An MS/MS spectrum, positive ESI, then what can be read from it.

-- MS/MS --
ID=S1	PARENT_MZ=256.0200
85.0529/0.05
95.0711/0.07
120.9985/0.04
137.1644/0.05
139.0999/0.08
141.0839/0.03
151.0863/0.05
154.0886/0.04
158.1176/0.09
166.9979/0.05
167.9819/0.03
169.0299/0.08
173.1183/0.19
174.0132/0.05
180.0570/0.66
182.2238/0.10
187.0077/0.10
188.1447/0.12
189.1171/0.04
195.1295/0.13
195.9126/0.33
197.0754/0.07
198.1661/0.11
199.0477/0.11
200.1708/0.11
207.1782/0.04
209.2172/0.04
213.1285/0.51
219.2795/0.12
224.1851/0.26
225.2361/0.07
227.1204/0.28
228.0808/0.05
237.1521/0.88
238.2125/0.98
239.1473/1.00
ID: Unassigned. Retention 171 s.

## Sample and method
MS platform: LTQ Velos ETD
Study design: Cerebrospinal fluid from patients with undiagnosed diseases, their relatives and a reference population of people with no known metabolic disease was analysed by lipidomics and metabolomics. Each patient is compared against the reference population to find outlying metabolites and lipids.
Method: LC-MS/MS lipidomics, positive mode
Run type: pooled QC
Project: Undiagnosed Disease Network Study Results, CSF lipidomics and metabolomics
